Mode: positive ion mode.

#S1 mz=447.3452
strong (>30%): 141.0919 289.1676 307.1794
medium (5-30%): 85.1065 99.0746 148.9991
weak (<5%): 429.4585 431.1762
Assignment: Ion formula probably C28H47O4+. This scan alone may not settle the call. Much of the strong signal is not assigned to this ion. It comes off at 3269 s.

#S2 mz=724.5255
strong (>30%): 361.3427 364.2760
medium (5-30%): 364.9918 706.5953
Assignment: Ion formula probably C41H75NO7P+. This scan alone may not settle the call. (p = 0.74). It comes off at 3305 s.

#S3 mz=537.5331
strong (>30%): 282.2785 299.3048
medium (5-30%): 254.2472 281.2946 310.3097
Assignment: Likely formula C34H68N2O2 ([M+H]+, ion C34H69N2O2+). Class: Fatty Acyls. (p = 0.99). It comes off at 3426 s.
Chance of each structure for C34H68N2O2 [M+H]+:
  N-[2-(hexadecanoylamino)ethyl]hexadecanamide, CCCCCCCCCCCCCCCC(=O)NCCNC(=O)CCCCCCCCCCCCCCC (30%)
  CCCCCCCCCCCCCCCCCC(=O)NCCNC(=O)CCCCCCCCCCCCC (in silico) (4%)
  other (66%)
Fragment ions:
  254.2472 C16H32NO+
  281.2946 C18H37N2+
  282.2785 C18H36NO+
  299.3048 C18H39N2O+
  310.3097 C20H40NO+

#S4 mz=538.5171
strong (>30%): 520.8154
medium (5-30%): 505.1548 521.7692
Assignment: Ion formula probably C34H68NO3+. Much of the strong signal is not assigned to this ion. It comes off at 3360 s.

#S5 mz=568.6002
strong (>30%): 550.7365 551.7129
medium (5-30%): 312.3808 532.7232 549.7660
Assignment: Ion formula probably C37H78NO2+. It comes off at 3438 s.

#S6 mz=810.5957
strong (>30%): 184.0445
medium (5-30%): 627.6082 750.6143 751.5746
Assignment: Ion formula probably C46H85NO8P+. This scan alone may not settle the call. It comes off at 3355 s.

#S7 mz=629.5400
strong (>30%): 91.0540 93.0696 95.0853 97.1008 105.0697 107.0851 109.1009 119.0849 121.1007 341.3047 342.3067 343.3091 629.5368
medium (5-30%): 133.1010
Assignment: Fragments with one fitting formula: 133.1010 C10H13+, 121.1007 C9H13+, 119.0849 C9H11+, 109.1009 C8H13+, 107.0851 C8H11+, 105.0697 C8H9+, 97.1008 C7H13+, 95.0853 C7H11+, 93.0696 C7H9+, 91.0540 C7H7+. Commonly read as 91.0540 (benzyl or tropylium), though other structures fit. Formula: undetermined. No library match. It comes off at 3407 s.

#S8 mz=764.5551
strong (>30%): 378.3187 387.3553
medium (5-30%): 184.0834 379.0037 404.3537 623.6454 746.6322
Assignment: Ion formula C44H79NO7P+; adduct and structure open. This scan alone may not settle the call. It comes off at 3422 s.

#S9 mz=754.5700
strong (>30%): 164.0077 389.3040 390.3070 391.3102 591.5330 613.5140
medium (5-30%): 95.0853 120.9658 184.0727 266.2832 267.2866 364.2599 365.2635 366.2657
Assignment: Ion formula probably C43H81NO7P+. This scan alone may not settle the call. (p = 0.72). It comes off at 3448 s.
Fragment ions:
  95.0853 C7H11+
  184.0727 C5H15NO4P+
  266.2832 C18H36N+
  364.2599 C18H39NO4P+
  389.3040 C25H41O3+
  591.5330 C38H71O4+
  613.5140 C40H69O4+

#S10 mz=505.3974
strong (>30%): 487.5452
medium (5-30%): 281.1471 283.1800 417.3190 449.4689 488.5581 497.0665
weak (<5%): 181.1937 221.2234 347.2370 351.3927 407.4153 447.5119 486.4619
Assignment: Reads as siloxane background ion. This scan alone may not settle the call. (p = 0.93). It comes off at 3312 s.

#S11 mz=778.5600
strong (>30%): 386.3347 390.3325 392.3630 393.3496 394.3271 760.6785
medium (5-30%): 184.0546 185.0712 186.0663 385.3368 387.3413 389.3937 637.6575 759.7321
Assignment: Ion formula probably C45H79NO7P+. The selected precursor is its M+2 isotope peak. It comes off at 3448 s.

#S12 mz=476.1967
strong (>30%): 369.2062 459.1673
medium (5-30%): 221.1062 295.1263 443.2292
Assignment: Reads as siloxane background ion. This scan alone may not settle the call. (p = 0.93). It comes off at 3302 s.

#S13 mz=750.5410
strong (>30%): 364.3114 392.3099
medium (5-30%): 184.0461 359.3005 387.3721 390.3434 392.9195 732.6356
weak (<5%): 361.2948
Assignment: Ion formula probably C43H77NO7P+. This scan alone may not settle the call. It comes off at 3403 s.

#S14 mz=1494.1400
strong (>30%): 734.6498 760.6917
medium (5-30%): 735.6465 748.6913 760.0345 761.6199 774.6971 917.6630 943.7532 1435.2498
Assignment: Ion formula probably C80H164N2NaO16P2+. This ion alone may not settle the call. Much of the strong signal is not assigned to this ion. It comes off at 3312 s.

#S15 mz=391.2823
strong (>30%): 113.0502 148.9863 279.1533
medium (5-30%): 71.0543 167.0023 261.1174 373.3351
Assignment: Ion formula probably C24H39O4+. This scan alone may not settle the call. Much of the strong signal is not assigned to this ion. It comes off at 3429 s.

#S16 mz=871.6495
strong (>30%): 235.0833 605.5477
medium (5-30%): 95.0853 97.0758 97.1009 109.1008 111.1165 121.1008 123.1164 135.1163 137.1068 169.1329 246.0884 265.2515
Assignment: Fragments with one fitting formula: 137.1068 C8H13N2+, 135.1163 C10H15+, 123.1164 C9H15+, 121.1008 C9H13+, 111.1165 C8H15+, 109.1008 C8H13+, 97.1009 C7H13+, 97.0758 C5H9N2+, 95.0853 C7H11+. Formula: undetermined. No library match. It comes off at 3297 s.

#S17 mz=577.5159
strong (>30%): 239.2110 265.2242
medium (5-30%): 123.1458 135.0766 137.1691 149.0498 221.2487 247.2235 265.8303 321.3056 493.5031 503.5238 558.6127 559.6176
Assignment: Ion formula C37H69O4+; adduct and structure open. This scan alone may not settle the call. Much of the strong signal is not assigned to this ion. It comes off at 3353 s.

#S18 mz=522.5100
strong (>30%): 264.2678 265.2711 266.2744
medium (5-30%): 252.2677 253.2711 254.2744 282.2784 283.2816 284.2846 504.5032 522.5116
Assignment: Ion formula probably C34H66NO2+. The selected precursor is its M+2 isotope peak. It comes off at 3346 s.

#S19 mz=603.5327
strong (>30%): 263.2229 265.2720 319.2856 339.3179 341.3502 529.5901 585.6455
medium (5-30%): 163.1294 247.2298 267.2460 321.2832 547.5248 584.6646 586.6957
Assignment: Ion formula probably C39H71O4+. It comes off at 3441 s.

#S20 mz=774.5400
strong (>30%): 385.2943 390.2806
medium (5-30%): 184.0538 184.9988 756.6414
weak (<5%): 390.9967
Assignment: Ion formula C45H77NO7P+; adduct and structure open. Class: Glycerophospholipids. This scan alone may not settle the call. (p = 0.97). It comes off at 3327 s.
Fragment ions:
  184.9988 C7H6O4P+
  390.2806 C27H36NO+

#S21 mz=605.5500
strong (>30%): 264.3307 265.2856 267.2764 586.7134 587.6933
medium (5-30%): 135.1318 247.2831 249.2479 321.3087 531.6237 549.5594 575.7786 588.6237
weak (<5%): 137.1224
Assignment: Ion formula C39H73O4+; adduct and structure open. This scan alone may not settle the call. Much of the strong signal is not assigned to this ion. It comes off at 3287 s.

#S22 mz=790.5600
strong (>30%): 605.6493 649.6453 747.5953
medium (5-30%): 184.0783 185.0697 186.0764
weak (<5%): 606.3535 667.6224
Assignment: Ion formula probably C42H81NO10P+. This scan alone may not settle the call. Much of the strong signal is not assigned to this ion. It comes off at 3417 s.

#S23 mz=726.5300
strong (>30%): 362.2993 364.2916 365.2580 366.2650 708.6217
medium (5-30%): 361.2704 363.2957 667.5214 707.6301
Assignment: Ion formula probably C41H75NO7P+. The selected precursor is its M+2 isotope peak. It comes off at 3316 s.

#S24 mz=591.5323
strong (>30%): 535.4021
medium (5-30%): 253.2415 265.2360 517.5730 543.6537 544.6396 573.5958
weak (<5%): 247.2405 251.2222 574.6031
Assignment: Ion formula probably C38H71O4+. This scan alone may not settle the call. Much of the strong signal is not assigned to this ion. It comes off at 3443 s.

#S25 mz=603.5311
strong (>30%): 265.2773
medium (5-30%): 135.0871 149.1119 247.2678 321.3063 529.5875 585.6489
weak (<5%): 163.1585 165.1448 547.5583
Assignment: Ion formula C39H71O4+; adduct and structure open. This scan alone may not settle the call. Much of the strong signal is not assigned to this ion. It comes off at 3380 s.

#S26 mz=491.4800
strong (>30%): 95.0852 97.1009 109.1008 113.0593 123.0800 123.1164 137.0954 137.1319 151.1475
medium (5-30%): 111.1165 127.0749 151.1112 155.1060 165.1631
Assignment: Ion formula probably C33H63O2+. (p = 0.79). It comes off at 3443 s.
Fragment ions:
  95.0852 C7H11+
  97.1009 C7H13+
  109.1008 C8H13+
  111.1165 C8H15+
  113.0593 C6H9O2+
  123.0800 C8H11O+
  123.1164 C9H15+
  127.0749 C7H11O2+
  137.0954 C9H13O+
  137.1319 C10H17+
  151.1112 C10H15O+
  151.1475 C11H19+
  155.1060 C9H15O2+
  165.1631 C12H21+

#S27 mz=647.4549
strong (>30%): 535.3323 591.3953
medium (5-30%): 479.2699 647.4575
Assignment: [M+H]+ of C42H63O3P; probably Irgafos 168, CC(C)(C)c1ccc(OP(Oc2ccc(C(C)(C)C)cc2C(C)(C)C)Oc2ccc(C(C)(C)C)cc2C(C)(C)C)c(C(C)(C)C)c1 or a near isomer. Class: Benzene and substituted derivatives. (p = 0.72). It comes off at 3361 s.
Chance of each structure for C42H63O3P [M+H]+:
  Irgafos 168, CC(C)(C)c1ccc(OP(Oc2ccc(C(C)(C)C)cc2C(C)(C)C)Oc2ccc(C(C)(C)C)cc2C(C)(C)C)c(C(C)(C)C)c1 (41%)
  other (59%)
Fragment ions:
  479.2699 C30H40O3P+
  535.3323 C34H48O3P+
  591.3953 C38H56O3P+ (loss of C4H8)
  647.4575 C42H64O3P+ (precursor)

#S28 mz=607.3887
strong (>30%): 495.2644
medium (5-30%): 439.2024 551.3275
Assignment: Likely formula C38H55O4P ([M+H]+, ion C38H56O4P+). Class: Organic phosphoric acids and derivatives. (p = 0.87). It comes off at 3285 s.
Chance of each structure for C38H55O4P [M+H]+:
  CC(C)(C)c1ccc(OP(=O)(Oc2ccc(C(C)(C)C)cc2C(C)(C)C)Oc2ccc(C(C)(C)C)cc2C(C)(C)C)cc1 (in silico) (16%)
  (2-tert-butylphenyl) bis(2,4-ditert-butylphenyl) phosphate, CC(C)(C)c1ccc(OP(=O)(Oc2ccccc2C(C)(C)C)Oc2ccc(C(C)(C)C)cc2C(C)(C)C)c(C(C)(C)C)c1 (4%)
  other (80%)
Fragment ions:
  439.2024 C26H32O4P+
  495.2644 C30H40O4P+
  551.3275 C34H48O4P+ (loss of C4H8)

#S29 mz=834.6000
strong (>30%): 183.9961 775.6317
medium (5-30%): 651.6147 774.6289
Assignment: Ion formula probably C48H85NO8P+. This scan alone may not settle the call. It comes off at 3398 s.

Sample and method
Organism or sample type: Homo sapiens
Instrument: LTQ Orbitrap Velos
Run details: treatment: mock infection (control); time: 0 h; method: lipidomics LC-MS/MS, HSST3 column, positive mode; material: primary lung fibroblasts
Project: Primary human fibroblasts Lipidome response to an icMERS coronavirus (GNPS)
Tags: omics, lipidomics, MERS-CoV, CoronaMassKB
